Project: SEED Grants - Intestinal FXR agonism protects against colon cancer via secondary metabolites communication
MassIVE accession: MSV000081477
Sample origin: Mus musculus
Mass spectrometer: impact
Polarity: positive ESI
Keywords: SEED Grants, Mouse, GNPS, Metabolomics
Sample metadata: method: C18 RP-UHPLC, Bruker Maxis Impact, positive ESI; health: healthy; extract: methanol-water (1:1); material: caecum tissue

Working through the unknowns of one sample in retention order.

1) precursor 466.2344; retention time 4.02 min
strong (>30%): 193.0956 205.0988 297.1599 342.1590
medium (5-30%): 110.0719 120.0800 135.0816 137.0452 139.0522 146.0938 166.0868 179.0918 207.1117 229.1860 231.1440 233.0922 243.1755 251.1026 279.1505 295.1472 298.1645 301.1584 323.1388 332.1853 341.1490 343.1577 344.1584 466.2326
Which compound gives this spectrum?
Best ion formula, uncertain: C26H32N3O5+. A better scan would help confirm this.

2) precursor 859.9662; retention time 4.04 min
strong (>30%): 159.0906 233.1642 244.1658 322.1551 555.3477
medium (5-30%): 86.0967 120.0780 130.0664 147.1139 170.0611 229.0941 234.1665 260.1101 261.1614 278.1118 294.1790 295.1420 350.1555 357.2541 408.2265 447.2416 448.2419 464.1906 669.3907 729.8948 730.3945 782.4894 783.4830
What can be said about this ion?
Fragments with one fitting formula: 86.0967 C5H12N+. No confident formula. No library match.

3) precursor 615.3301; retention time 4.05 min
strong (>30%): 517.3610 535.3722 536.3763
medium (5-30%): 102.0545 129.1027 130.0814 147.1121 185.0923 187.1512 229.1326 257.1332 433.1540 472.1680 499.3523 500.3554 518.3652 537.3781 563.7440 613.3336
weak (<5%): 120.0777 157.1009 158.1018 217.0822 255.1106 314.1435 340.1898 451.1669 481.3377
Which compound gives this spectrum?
Losses from the precursor: SO3 to 535.3722. Fragments with one fitting formula: 147.1121 C6H15N2O2+, 129.1027 C6H13N2O+, 102.0545 C4H8NO2+. No confident formula. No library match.

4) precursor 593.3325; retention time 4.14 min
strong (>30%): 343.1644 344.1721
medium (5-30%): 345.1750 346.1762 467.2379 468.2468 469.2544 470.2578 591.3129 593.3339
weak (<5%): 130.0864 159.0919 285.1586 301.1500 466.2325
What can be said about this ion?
Likely formula C33H44N4O6 ([M+H]+, ion C33H45N4O6+).
Candidates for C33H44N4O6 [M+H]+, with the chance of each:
CCC1=C(C)C(Cc2[nH]c(C=C3N=C(CC4NC(=O)C(C)C4CC)C(C)=C3CCC(=O)O)c(CCC(=O)O)c2C)NC1=O (in silico) 0.16
not listed 0.84
Peak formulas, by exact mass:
343.1644 = C19H23N2O4+
344.1721 = C19H24N2O4+•
593.3339 = C33H45N4O6+ precursor

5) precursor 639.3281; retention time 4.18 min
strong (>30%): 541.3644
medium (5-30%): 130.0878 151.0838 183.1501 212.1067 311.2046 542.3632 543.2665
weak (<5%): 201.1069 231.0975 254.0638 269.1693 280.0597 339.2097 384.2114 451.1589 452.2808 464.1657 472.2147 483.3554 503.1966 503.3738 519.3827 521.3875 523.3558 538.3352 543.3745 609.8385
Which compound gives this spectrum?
Best ion formula, uncertain: C30H52N2NaO9S+.

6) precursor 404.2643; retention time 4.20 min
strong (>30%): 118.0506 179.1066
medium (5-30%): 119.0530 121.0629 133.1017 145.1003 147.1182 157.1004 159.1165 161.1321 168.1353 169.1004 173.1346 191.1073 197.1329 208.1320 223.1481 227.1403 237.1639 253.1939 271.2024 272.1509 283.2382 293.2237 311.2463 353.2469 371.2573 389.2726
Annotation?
Fragments with one fitting formula: 169.1004 C13H13+, 161.1321 C12H17+, 159.1165 C12H15+, 157.1004 C12H13+. No confident formula. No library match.

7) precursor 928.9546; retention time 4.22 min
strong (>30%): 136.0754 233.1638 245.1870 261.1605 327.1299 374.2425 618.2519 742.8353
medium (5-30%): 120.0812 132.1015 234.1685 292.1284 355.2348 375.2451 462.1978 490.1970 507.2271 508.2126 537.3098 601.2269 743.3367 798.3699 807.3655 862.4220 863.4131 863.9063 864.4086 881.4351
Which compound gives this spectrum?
Fragments with one fitting formula: 136.0754 C8H10NO+, 132.1015 C6H14NO2+, 120.0812 C8H10N+. Commonly read as 136.0754 (tyrosine immonium), 120.0812 (phenylalanine immonium), though other structures fit. No confident formula. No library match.

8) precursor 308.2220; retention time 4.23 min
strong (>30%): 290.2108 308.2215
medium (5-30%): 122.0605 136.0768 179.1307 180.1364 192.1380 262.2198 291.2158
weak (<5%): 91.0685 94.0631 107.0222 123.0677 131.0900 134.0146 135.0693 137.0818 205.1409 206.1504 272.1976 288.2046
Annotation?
The ion is C18H30NO3+. A better scan would help confirm this.
Candidates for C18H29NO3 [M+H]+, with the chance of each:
O=C(O)CC1(CN2CC3(CCCCC3)CC2=O)CCCCC1 0.14
not listed 0.86
Peak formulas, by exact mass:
122.0605 = C7H8NO+
179.1307 = C11H17NO+•
192.1380 = C12H18NO+
290.2108 = C18H28NO2+ (H2O lost)
308.2215 = C18H30NO3+ precursor

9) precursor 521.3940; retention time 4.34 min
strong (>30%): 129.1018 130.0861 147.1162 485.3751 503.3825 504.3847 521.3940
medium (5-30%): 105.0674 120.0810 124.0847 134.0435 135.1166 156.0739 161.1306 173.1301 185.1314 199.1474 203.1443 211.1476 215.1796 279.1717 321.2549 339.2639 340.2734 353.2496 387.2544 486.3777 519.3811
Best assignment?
Likely formula C30H52N2O5 ([M+H]+, ion C30H53N2O5+).
Candidates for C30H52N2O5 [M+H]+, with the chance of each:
Lys-CDCA, CC(CCC(=O)NC(CCCCN)C(=O)O)C1CCC2C3C(O)CC4CC(O)CCC4(C)C3CCC12C 0.12
CC(CCC(=O)NCCCCC(N)C(=O)O)C1CCC2C3CCC4CC(O)CCC4(C)C3CC(O)C12C 0.05
CC(CCC(=O)NCCCCC(N)C(=O)O)C1CCC2C3C(O)CC4CC(O)CCC4(C)C3CCC12C (in silico) 0.05
CC(CCC(=O)NCCCCC(N)C(=O)O)C1CCC2C3CC(O)C4CC(O)CCC4(C)C3CCC12C (in silico) 0.03
not listed 0.75
Peak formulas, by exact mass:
120.0810 = C8H10N+
129.1018 = C6H13N2O+
130.0861 = C6H12NO2+
135.1166 = C10H15+
147.1162 = C11H15+
185.1314 = C14H17+
199.1474 = C15H19+
211.1476 = C16H19+
215.1796 = C16H23+
339.2639 = C19H35N2O3+
485.3751 = C30H49N2O3+ (2 H2O lost)
503.3825 = C30H51N2O4+ (H2O lost)
521.3940 = C30H53N2O5+ precursor

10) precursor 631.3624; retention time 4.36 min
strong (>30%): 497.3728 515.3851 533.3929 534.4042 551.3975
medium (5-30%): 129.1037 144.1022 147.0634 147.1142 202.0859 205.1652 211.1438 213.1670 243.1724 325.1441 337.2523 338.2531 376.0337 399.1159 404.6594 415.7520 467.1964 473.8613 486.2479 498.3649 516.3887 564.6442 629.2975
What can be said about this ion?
Likely formula C31H54N2O9S ([M+H]+, ion C31H55N2O9S+).
Candidates, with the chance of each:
CC(=O)N(O)CCCCCNC(=O)CCC(C)C1CCC2C3C(O)CC4CC(OS(=O)(=O)O)CCC4(C)C3CC(O)C12C as [M+H]+ (in silico) 0.09
CC(CCC(=O)NCCS(=O)(=O)O)C1CCC2C3C(O)CC4CC(OC(=O)CCCC(=O)O)CCC4(C)C3CCC12C as [M+NH4]+ 0.03
not listed 0.88
Peak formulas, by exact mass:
144.1022 = C7H14NO2+
202.0859 = C12H12NO2+
211.1438 = C11H19N2O2+
213.1670 = C13H25S+
325.1441 = C20H21O4+
338.2531 = C16H36NO6+
515.3851 = C28H55N2O4S+
533.3929 = C31H53N2O5+ (H2O4S lost)
534.4042 = C31H54N2O5+•

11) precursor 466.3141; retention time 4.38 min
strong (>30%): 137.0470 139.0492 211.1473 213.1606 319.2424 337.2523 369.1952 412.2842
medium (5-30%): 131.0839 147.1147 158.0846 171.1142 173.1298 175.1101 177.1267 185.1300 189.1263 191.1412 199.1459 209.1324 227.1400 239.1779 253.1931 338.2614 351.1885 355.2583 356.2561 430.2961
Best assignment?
Best ion formula, uncertain: C26H44NO6+.

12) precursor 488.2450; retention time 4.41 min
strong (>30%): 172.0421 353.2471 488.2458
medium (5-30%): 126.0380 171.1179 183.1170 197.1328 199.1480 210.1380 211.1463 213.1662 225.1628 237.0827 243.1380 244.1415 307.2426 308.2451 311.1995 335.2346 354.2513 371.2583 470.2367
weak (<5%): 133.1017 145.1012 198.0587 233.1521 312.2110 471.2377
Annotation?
Fragments with one fitting formula: 145.1012 C11H13+, 133.1017 C10H13+. No confident formula. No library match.

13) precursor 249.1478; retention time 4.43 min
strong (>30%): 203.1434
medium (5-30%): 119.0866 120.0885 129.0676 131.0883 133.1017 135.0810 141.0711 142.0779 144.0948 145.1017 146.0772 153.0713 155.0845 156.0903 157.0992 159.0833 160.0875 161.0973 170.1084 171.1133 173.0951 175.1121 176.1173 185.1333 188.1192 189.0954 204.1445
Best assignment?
Likely formula C15H20O3 ([M+H]+, ion C15H21O3+).
Peak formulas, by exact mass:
133.1017 = C10H13+
135.0810 = C9H11O+
142.0779 = C11H10+•
145.1017 = C11H13+
155.0845 = C12H11+ (C3H10O3 lost)
170.1084 = C13H14+•
173.0951 = C12H13O+ (C3H8O2 lost)
175.1121 = C12H15O+ (C3H6O2 lost)
185.1333 = C14H17+ (CH2O2 + H2O lost)
188.1192 = C13H16O+•
203.1434 = C14H19O+ (CH2O2 lost)

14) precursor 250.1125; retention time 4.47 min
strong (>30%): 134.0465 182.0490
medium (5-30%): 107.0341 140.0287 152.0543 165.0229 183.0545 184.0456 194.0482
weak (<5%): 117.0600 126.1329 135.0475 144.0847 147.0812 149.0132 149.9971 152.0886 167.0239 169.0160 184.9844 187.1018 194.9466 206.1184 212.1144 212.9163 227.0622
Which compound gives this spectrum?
Likely formula C11H15N5S ([M+H]+, ion C11H16N5S+). A better scan would help confirm this.
Candidates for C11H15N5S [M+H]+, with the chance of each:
N-(3-methylbut-2-enyl)-2-methylsulfanyl-7H-purin-6-amine, CSc1nc(NCC=C(C)C)c2[nH]cnc2n1 0.13
not listed 0.87
Peak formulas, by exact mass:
134.0465 = C5H4N5+
165.0229 = C6H5N4S+ (C5H11N lost)
182.0490 = C6H8N5S+ (C5H8 lost)

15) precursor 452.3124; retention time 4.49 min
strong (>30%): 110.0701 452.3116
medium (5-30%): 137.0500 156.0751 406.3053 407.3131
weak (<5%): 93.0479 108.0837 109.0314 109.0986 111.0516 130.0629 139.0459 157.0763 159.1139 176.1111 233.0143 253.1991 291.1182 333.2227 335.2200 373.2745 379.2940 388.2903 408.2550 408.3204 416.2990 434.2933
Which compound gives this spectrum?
Best ion formula, uncertain: C24H42N3O5+. A better scan would help confirm this.
